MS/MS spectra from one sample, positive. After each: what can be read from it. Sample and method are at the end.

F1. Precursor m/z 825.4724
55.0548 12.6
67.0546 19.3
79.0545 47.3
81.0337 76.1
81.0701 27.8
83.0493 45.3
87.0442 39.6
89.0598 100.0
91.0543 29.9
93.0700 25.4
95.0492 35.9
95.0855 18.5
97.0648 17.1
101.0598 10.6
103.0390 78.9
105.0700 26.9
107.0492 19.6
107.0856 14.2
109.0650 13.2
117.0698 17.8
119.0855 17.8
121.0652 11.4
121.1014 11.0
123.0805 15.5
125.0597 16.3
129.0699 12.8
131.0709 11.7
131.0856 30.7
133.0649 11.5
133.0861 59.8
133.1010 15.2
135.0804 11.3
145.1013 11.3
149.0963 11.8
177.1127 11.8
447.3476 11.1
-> Fragments with one fitting formula: 149.0963 C10H13O+, 145.1013 C11H13+, 135.0804 C9H11O+, 131.0856 C10H11+, 131.0709 C6H11O3+, 129.0699 C10H9+, 125.0597 C7H9O2+, 123.0805 C8H11O+, 121.1014 C9H13+, 121.0652 C8H9O+, 119.0855 C9H11+, 117.0698 C9H9+, 109.0650 C7H9O+, 107.0856 C8H11+, 107.0492 C7H7O+, 105.0700 C8H9+, 103.0390 C4H7O3+, 101.0598 C5H9O2+, 97.0648 C6H9O+, 95.0855 C7H11+, 95.0492 C6H7O+, 93.0700 C7H9+, 91.0543 C7H7+, 89.0598 C4H9O2+, 87.0442 C4H7O2+, 83.0493 C5H7O+, 81.0701 C6H9+, 81.0337 C5H5O+, 79.0545 C6H7+, 67.0546 C5H7+, 55.0548 C4H7+. Possible markers: 91.0543 (benzyl or tropylium), 89.0598 (polyethylene glycol unit). Retention time: 202 s.

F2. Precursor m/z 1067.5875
55.0548 12.8 C4H7+
67.0546 17.8 C5H7+
71.0494 12.4 C4H7O+
79.0544 50.0 C6H7+
81.0337 100.0 C5H5O+
81.0701 29.4 C6H9+
83.0493 37.8 C5H7O+
91.0542 37.6 C7H7+
93.0699 27.6 C7H9+
95.0492 46.0 C6H7O+
95.0855 19.6 C7H11+
97.0649 19.9 C6H9O+
105.0701 33.1 C8H9+
107.0491 26.3 C7H7O+
107.0856 16.8 C8H11+
109.0649 12.9 C7H9O+
117.0698 15.0 C9H9+
119.0857 19.8 C9H11+
121.0649 10.5 C8H9O+
123.0805 14.7 C8H11O+
125.0597 15.6 C7H9O2+
129.0700 15.3 C10H9+
131.0853 35.9 C10H11+
133.0650 6.5 C9H9O+
133.1011 22.0
135.0804 12.9 C9H11O+
141.0912 11.8 C8H13O2+
143.0857 13.0 C11H11+
145.1013 11.5 C11H13+
147.0804 10.8 C10H11O+
147.1171 6.1 C11H15+
149.0963 15.9 C10H13O+
157.1017 13.0 C12H13+
175.1120 14.2 C12H15O+
177.0912 14.9 C11H13O2+
193.1224 6.3 C12H17O2+
-> Ion formula probably C57H88NaO17+. This ion alone may not settle the call. Estimated probability 0.72. Retention time: 218 s.

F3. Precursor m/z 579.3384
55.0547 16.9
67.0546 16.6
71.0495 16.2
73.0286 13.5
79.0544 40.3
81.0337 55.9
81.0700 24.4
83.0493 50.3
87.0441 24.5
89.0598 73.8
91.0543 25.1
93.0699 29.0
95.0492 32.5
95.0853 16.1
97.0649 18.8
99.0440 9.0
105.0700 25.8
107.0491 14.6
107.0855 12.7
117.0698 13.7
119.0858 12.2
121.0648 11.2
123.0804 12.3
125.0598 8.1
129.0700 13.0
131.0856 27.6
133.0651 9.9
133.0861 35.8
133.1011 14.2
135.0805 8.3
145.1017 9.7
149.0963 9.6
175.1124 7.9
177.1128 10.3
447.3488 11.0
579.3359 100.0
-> Formula candidates: C28H51O12+ 0.56. If right, neutral C28H50O12, [M+H]+. If C28H51O12+: fragments: 175.1124 C12H15O+, 149.0963 C10H13O+, 145.1017 C11H13+, 135.0805 C9H11O+, 133.0651 C9H9O+, 131.0856 C10H11+, 129.0700 C10H9+, 125.0598 C7H9O2+, 123.0804 C8H11O+, 121.0648 C8H9O+, 119.0858 C9H11+, 117.0698 C9H9+, 107.0855 C8H11+, 107.0491 C7H7O+, 105.0700 C8H9+, 99.0440 C5H7O2+, 97.0649 C6H9O+, 95.0853 C7H11+, 95.0492 C6H7O+, 93.0699 C7H9+, 91.0543 C7H7+, 89.0598 C4H9O2+, 87.0441 C4H7O2+, 83.0493 C5H7O+, 81.0700 C6H9+, 81.0337 C5H5O+, 79.0544 C6H7+, 73.0286 C3H5O2+, 71.0495 C4H7O+, 67.0546 C5H7+, 55.0547 C4H7+. Retention time: 229 s.

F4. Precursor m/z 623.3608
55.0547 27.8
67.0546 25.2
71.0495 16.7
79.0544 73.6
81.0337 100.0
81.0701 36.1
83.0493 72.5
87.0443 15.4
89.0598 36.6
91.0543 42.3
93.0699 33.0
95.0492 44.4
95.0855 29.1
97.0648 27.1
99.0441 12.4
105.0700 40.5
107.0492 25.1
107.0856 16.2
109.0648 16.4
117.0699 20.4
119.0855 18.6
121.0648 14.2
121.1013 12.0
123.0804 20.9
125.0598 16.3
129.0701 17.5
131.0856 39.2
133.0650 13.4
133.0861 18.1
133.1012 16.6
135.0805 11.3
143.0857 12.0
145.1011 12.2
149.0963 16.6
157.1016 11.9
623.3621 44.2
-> Fragments with one fitting formula: 157.1016 C12H13+, 149.0963 C10H13O+, 145.1011 C11H13+, 143.0857 C11H11+, 135.0805 C9H11O+, 131.0856 C10H11+, 129.0701 C10H9+, 125.0598 C7H9O2+, 123.0804 C8H11O+, 121.1013 C9H13+, 121.0648 C8H9O+, 119.0855 C9H11+, 117.0699 C9H9+, 109.0648 C7H9O+, 107.0856 C8H11+, 107.0492 C7H7O+, 105.0700 C8H9+, 99.0441 C5H7O2+, 97.0648 C6H9O+, 95.0855 C7H11+, 95.0492 C6H7O+, 93.0699 C7H9+, 91.0543 C7H7+, 89.0598 C4H9O2+, 87.0443 C4H7O2+, 83.0493 C5H7O+, 81.0701 C6H9+, 81.0337 C5H5O+, 79.0544 C6H7+, 71.0495 C4H7O+, 67.0546 C5H7+, 55.0547 C4H7+. Possible markers: 91.0543 (benzyl or tropylium), 89.0598 (polyethylene glycol unit). Formula candidates: C30H55O13+ 0.25. Retention time: 232 s.

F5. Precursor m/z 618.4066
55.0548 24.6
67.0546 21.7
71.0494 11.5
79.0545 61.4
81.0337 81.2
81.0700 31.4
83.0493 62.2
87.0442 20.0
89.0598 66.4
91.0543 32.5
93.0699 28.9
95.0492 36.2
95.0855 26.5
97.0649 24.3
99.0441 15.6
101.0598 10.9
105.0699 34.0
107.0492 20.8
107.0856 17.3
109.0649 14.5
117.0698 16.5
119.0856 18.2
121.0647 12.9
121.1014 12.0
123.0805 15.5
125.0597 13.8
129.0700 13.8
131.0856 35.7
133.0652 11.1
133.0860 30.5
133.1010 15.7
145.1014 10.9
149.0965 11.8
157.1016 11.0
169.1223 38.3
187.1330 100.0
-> Fragments with one fitting formula: 169.1223 C10H17O2+, 157.1016 C12H13+, 149.0965 C10H13O+, 145.1014 C11H13+, 131.0856 C10H11+, 129.0700 C10H9+, 125.0597 C7H9O2+, 123.0805 C8H11O+, 121.1014 C9H13+, 121.0647 C8H9O+, 119.0856 C9H11+, 117.0698 C9H9+, 109.0649 C7H9O+, 107.0856 C8H11+, 107.0492 C7H7O+, 105.0699 C8H9+, 101.0598 C5H9O2+, 99.0441 C5H7O2+, 97.0649 C6H9O+, 95.0855 C7H11+, 95.0492 C6H7O+, 93.0699 C7H9+, 91.0543 C7H7+, 89.0598 C4H9O2+, 87.0442 C4H7O2+, 83.0493 C5H7O+, 81.0700 C6H9+, 81.0337 C5H5O+, 79.0545 C6H7+, 71.0494 C4H7O+, 67.0546 C5H7+, 55.0548 C4H7+. Possible markers: 91.0543 (benzyl or tropylium), 89.0598 (polyethylene glycol unit). Formula candidates: C28H60NO13+ 0.19. Retention time: 232 s.

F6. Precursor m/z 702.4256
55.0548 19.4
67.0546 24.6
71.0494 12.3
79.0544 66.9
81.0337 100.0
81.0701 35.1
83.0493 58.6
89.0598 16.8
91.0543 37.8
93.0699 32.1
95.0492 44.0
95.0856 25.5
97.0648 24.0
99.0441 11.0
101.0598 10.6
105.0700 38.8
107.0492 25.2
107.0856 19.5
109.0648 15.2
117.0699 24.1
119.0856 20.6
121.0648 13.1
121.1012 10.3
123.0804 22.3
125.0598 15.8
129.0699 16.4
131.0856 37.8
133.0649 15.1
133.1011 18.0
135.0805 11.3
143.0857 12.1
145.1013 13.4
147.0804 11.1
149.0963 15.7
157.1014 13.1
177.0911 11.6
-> Fragments with one fitting formula: 157.1014 C12H13+, 149.0963 C10H13O+, 145.1013 C11H13+, 143.0857 C11H11+, 135.0805 C9H11O+, 131.0856 C10H11+, 129.0699 C10H9+, 125.0598 C7H9O2+, 123.0804 C8H11O+, 121.1012 C9H13+, 121.0648 C8H9O+, 119.0856 C9H11+, 117.0699 C9H9+, 109.0648 C7H9O+, 107.0856 C8H11+, 107.0492 C7H7O+, 105.0700 C8H9+, 101.0598 C5H9O2+, 99.0441 C5H7O2+, 97.0648 C6H9O+, 95.0856 C7H11+, 95.0492 C6H7O+, 93.0699 C7H9+, 91.0543 C7H7+, 89.0598 C4H9O2+, 83.0493 C5H7O+, 81.0701 C6H9+, 81.0337 C5H5O+, 79.0544 C6H7+, 71.0494 C4H7O+, 67.0546 C5H7+, 55.0548 C4H7+. Possible markers: 91.0543 (benzyl or tropylium), 89.0598 (polyethylene glycol unit). Formula candidates: C32H64NO15+ 0.43. Retention time: 233 s.

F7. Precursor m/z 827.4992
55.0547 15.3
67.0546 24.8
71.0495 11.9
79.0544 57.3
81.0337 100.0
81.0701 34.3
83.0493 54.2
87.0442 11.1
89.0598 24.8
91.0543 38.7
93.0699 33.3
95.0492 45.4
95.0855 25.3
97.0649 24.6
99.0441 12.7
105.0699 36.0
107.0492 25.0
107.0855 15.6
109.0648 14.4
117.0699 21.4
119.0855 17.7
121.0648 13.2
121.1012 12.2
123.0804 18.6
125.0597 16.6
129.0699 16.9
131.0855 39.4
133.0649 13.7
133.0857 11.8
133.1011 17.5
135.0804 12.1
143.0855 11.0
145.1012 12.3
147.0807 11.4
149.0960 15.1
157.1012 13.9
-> Fragments with one fitting formula: 157.1012 C12H13+, 149.0960 C10H13O+, 145.1012 C11H13+, 143.0855 C11H11+, 135.0804 C9H11O+, 131.0855 C10H11+, 129.0699 C10H9+, 125.0597 C7H9O2+, 123.0804 C8H11O+, 121.1012 C9H13+, 121.0648 C8H9O+, 119.0855 C9H11+, 117.0699 C9H9+, 109.0648 C7H9O+, 107.0855 C8H11+, 107.0492 C7H7O+, 105.0699 C8H9+, 99.0441 C5H7O2+, 97.0649 C6H9O+, 95.0855 C7H11+, 95.0492 C6H7O+, 93.0699 C7H9+, 91.0543 C7H7+, 89.0598 C4H9O2+, 87.0442 C4H7O2+, 83.0493 C5H7O+, 81.0701 C6H9+, 81.0337 C5H5O+, 79.0544 C6H7+, 71.0495 C4H7O+, 67.0546 C5H7+, 55.0547 C4H7+. Possible markers: 91.0543 (benzyl or tropylium), 89.0598 (polyethylene glycol unit). Retention time: 237 s.

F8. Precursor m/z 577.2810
55.0548 15.5 C4H7+
67.0546 14.3 C5H7+
71.0495 9.7 C4H7O+
73.0288 9.6 C3H5O2+
79.0545 35.3 C6H7+
81.0337 48.8 C5H5O+
81.0701 19.6 C6H9+
83.0493 39.1 C5H7O+
87.0442 9.4 C4H7O2+
89.0599 33.0 C4H9O2+
91.0543 19.5 C7H7+
93.0699 18.0 C7H9+
95.0492 25.0 C6H7O+
95.0856 11.6 C7H11+
97.0649 13.0 C6H9O+
105.0699 17.5 C8H9+
107.0492 12.7 C7H7O+
107.0855 10.9 C8H11+
109.0649 8.6 C7H9O+
117.0704 8.9 C9H9+
119.0859 6.8 C9H11+
121.0651 7.5 C8H9O+
121.1015 6.9 C9H13+
123.0806 9.4 C8H11O+
125.0596 6.3 C7H9O2+
129.0697 6.0 C10H9+
131.0857 20.5 C10H11+
133.0653 7.1 C9H9O+
133.0860 16.8
133.1013 6.6
145.1014 6.6 C11H13+
149.0961 6.4 C10H13O+
157.1007 7.4 C12H13+
363.1613 8.5
519.2770 16.9 C23H44NaO11+ (C2H2O2 lost)
577.2833 100.0 C25H46NaO13+ (precursor)
-> Ion C25H46NaO13+, likely [M+Na]+ of C25H46O13; structure open. This ion alone may not settle the call. Estimated probability 0.72. Retention time: 244 s.

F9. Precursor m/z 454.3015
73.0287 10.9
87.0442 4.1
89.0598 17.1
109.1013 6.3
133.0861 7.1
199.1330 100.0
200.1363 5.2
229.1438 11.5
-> Formula candidates: C21H44NO9+ 0.54. If right, neutral C21H40O9, [M+NH4]+. If C21H44NO9+: peaks explained: 229.1438 C12H21O4+, 199.1330 C11H19O3+, 109.1013 C8H13+, 89.0598 C4H9O2+, 87.0442 C4H7O2+, 73.0287 C3H5O2+. Retention time: 251 s.

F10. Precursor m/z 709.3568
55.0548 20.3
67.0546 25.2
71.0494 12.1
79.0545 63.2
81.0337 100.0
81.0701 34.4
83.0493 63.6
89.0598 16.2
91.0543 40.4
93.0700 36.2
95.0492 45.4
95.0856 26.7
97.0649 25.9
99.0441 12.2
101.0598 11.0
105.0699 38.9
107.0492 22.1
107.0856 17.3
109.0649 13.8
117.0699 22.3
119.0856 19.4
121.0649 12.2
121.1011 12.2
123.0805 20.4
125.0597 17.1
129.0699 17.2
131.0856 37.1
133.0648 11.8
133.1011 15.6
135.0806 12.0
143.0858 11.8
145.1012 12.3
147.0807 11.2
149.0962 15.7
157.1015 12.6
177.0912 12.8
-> Formula candidates: C40H53O11+ 0.61. If right, neutral C40H52O11, [M+H]+. If C40H53O11+: fragments: 177.0912 C11H13O2+, 157.1015 C12H13+, 149.0962 C10H13O+, 147.0807 C10H11O+, 145.1012 C11H13+, 143.0858 C11H11+, 135.0806 C9H11O+, 133.0648 C9H9O+, 131.0856 C10H11+, 129.0699 C10H9+, 125.0597 C7H9O2+, 123.0805 C8H11O+, 121.1011 C9H13+, 121.0649 C8H9O+, 119.0856 C9H11+, 117.0699 C9H9+, 109.0649 C7H9O+, 107.0856 C8H11+, 107.0492 C7H7O+, 105.0699 C8H9+, 101.0598 C5H9O2+, 99.0441 C5H7O2+, 97.0649 C6H9O+, 95.0856 C7H11+, 95.0492 C6H7O+, 93.0700 C7H9+, 91.0543 C7H7+, 83.0493 C5H7O+, 81.0701 C6H9+, 81.0337 C5H5O+, 79.0545 C6H7+, 71.0494 C4H7O+, 67.0546 C5H7+, 55.0548 C4H7+. Retention time: 252 s.

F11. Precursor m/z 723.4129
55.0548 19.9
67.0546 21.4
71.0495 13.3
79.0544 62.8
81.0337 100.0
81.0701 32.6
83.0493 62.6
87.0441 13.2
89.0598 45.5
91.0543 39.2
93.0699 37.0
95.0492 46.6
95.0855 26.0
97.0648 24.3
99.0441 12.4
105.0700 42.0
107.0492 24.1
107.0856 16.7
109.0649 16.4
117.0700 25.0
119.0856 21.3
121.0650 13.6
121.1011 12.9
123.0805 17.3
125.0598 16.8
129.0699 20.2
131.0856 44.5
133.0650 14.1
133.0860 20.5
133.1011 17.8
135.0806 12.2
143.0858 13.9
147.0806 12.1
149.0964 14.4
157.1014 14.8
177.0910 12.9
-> Fragments with one fitting formula: 157.1014 C12H13+, 149.0964 C10H13O+, 143.0858 C11H11+, 135.0806 C9H11O+, 131.0856 C10H11+, 129.0699 C10H9+, 125.0598 C7H9O2+, 123.0805 C8H11O+, 121.1011 C9H13+, 121.0650 C8H9O+, 119.0856 C9H11+, 117.0700 C9H9+, 109.0649 C7H9O+, 107.0856 C8H11+, 107.0492 C7H7O+, 105.0700 C8H9+, 99.0441 C5H7O2+, 97.0648 C6H9O+, 95.0855 C7H11+, 95.0492 C6H7O+, 93.0699 C7H9+, 91.0543 C7H7+, 89.0598 C4H9O2+, 87.0441 C4H7O2+, 83.0493 C5H7O+, 81.0701 C6H9+, 81.0337 C5H5O+, 79.0544 C6H7+, 71.0495 C4H7O+, 67.0546 C5H7+, 55.0548 C4H7+. Possible markers: 91.0543 (benzyl or tropylium), 89.0598 (polyethylene glycol unit). Formula candidates: C35H63O15+ 0.22. Retention time: 279 s.

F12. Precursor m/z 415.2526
79.0544 5.0 C6H7+
81.0701 5.9 C6H9+
83.0495 5.4 C5H7O+
87.0442 6.7 C4H7O2+
89.0598 100.0 C4H9O2+
91.0545 5.5 C7H7+
105.0700 6.8 C8H9+
117.0700 6.0 C9H9+
119.0857 5.5 C9H11+
131.0856 5.8 C10H11+
133.0860 49.2
133.1014 8.0
157.1009 10.7 C12H13+
175.1120 11.7 C12H15O+
177.1122 6.1
-> [M+H]+ of C18H38O10; probably Nonaethylene glycol, OCCOCCOCCOCCOCCOCCOCCOCCOCCO or a near isomer. Estimated probability 0.86. Retention time: 281 s.
Possible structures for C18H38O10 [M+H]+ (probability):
- Nonaethylene glycol, OCCOCCOCCOCCOCCOCCOCCOCCOCCO, p=43%
- other, p=57%

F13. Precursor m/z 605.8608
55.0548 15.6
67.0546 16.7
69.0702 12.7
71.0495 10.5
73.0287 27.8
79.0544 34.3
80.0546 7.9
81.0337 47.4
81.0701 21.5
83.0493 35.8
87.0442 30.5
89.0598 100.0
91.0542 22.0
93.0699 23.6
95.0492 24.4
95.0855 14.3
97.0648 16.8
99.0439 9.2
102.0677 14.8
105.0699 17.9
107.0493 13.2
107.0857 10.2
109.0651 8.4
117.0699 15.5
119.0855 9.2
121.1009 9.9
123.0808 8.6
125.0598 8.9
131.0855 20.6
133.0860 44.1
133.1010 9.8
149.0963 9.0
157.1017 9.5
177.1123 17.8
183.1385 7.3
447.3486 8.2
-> Fragments with one fitting formula: 157.1017 C12H13+, 149.0963 C10H13O+, 131.0855 C10H11+, 125.0598 C7H9O2+, 123.0808 C8H11O+, 121.1009 C9H13+, 119.0855 C9H11+, 117.0699 C9H9+, 109.0651 C7H9O+, 107.0857 C8H11+, 107.0493 C7H7O+, 105.0699 C8H9+, 99.0439 C5H7O2+, 97.0648 C6H9O+, 95.0855 C7H11+, 95.0492 C6H7O+, 93.0699 C7H9+, 91.0542 C7H7+, 89.0598 C4H9O2+, 87.0442 C4H7O2+, 83.0493 C5H7O+, 81.0701 C6H9+, 81.0337 C5H5O+, 79.0544 C6H7+, 73.0287 C3H5O2+, 71.0495 C4H7O+, 69.0702 C5H9+, 67.0546 C5H7+, 55.0548 C4H7+. Possible markers: 91.0542 (benzyl or tropylium), 89.0598 (polyethylene glycol unit). Retention time: 282 s.

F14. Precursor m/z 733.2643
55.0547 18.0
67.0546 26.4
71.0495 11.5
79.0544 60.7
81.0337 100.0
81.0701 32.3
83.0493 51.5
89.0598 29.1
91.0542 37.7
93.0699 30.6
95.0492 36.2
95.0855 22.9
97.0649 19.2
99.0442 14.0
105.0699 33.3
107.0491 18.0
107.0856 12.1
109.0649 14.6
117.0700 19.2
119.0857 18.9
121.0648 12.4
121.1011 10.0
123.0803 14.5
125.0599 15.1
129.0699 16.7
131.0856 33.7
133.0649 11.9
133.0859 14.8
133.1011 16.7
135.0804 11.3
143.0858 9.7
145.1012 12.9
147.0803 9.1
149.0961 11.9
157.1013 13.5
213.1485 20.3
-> Formula candidates: C43H41O11+ 0.52. If right, neutral C43H40O11, [M+H]+. If C43H41O11+: assigned ions: 213.1485 C12H21O3+, 157.1013 C12H13+, 149.0961 C10H13O+, 147.0803 C10H11O+, 145.1012 C11H13+, 143.0858 C11H11+, 135.0804 C9H11O+, 133.0649 C9H9O+, 131.0856 C10H11+, 129.0699 C10H9+, 125.0599 C7H9O2+, 123.0803 C8H11O+, 121.1011 C9H13+, 121.0648 C8H9O+, 119.0857 C9H11+, 117.0700 C9H9+, 109.0649 C7H9O+, 107.0856 C8H11+, 107.0491 C7H7O+, 105.0699 C8H9+, 99.0442 C5H7O2+, 97.0649 C6H9O+, 95.0855 C7H11+, 95.0492 C6H7O+, 93.0699 C7H9+, 91.0542 C7H7+, 83.0493 C5H7O+, 81.0701 C6H9+, 81.0337 C5H5O+, 79.0544 C6H7+, 71.0495 C4H7O+, 67.0546 C5H7+, 55.0547 C4H7+. Retention time: 282 s.

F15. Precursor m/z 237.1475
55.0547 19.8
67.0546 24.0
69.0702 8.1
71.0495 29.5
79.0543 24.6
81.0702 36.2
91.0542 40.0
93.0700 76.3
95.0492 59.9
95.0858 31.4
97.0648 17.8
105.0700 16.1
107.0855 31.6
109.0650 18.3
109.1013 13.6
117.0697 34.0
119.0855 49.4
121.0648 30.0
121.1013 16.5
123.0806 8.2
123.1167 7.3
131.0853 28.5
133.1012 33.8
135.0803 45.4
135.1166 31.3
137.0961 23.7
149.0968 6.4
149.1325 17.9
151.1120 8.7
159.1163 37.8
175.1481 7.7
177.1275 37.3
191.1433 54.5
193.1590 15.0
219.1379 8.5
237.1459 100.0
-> Precursor loses H2O to 219.1379, CO2 to 193.1590, CH2O2 to 191.1433, C2H4O2 to 177.1275. Formula candidates: C14H21O3+ 0.89. If C14H21O3+: peaks explained: 219.1379 C14H19O2+, 193.1590 C13H21O+, 191.1433 C13H19O+, 177.1275 C12H17O+, 175.1481 C13H19+, 159.1163 C12H15+, 151.1120 C10H15O+, 149.1325 C11H17+, 149.0968 C10H13O+, 137.0961 C9H13O+, 135.1166 C10H15+, 135.0803 C9H11O+, 131.0853 C10H11+, 123.1167 C9H15+, 123.0806 C8H11O+, 121.1013 C9H13+, 121.0648 C8H9O+, 119.0855 C9H11+, 117.0697 C9H9+, 109.1013 C8H13+, 109.0650 C7H9O+, 107.0855 C8H11+, 105.0700 C8H9+, 97.0648 C6H9O+, 95.0858 C7H11+, 95.0492 C6H7O+, 93.0700 C7H9+, 91.0542 C7H7+, 81.0702 C6H9+, 79.0543 C6H7+, 71.0495 C4H7O+, 69.0702 C5H9+, 67.0546 C5H7+, 55.0547 C4H7+. Retention time: 288 s.

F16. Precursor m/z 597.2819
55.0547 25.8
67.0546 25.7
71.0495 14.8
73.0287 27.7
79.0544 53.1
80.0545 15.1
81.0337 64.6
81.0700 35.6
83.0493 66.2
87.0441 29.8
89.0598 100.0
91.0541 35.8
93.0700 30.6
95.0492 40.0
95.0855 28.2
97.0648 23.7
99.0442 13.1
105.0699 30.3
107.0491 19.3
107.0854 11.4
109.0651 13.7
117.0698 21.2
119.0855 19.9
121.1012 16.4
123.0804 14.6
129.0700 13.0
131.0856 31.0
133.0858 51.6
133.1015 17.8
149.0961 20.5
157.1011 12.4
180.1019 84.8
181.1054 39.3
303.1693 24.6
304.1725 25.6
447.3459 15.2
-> Fragments with one fitting formula: 157.1011 C12H13+, 149.0961 C10H13O+, 131.0856 C10H11+, 129.0700 C10H9+, 123.0804 C8H11O+, 121.1012 C9H13+, 119.0855 C9H11+, 117.0698 C9H9+, 109.0651 C7H9O+, 107.0854 C8H11+, 107.0491 C7H7O+, 105.0699 C8H9+, 99.0442 C5H7O2+, 97.0648 C6H9O+, 95.0855 C7H11+, 95.0492 C6H7O+, 93.0700 C7H9+, 91.0541 C7H7+, 89.0598 C4H9O2+, 87.0441 C4H7O2+, 83.0493 C5H7O+, 81.0700 C6H9+, 81.0337 C5H5O+, 79.0544 C6H7+, 73.0287 C3H5O2+, 71.0495 C4H7O+, 67.0546 C5H7+, 55.0547 C4H7+. Possible markers: 91.0541 (benzyl or tropylium), 89.0598 (polyethylene glycol unit). Retention time: 290 s.

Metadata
Organism or sample type: Homo sapiens
Acquired on: Q Exactive
Method: C18 RP-UHPLC Q Exactive positive
Swab type: S1
Extract: 100% water
Material: feces
Dataset: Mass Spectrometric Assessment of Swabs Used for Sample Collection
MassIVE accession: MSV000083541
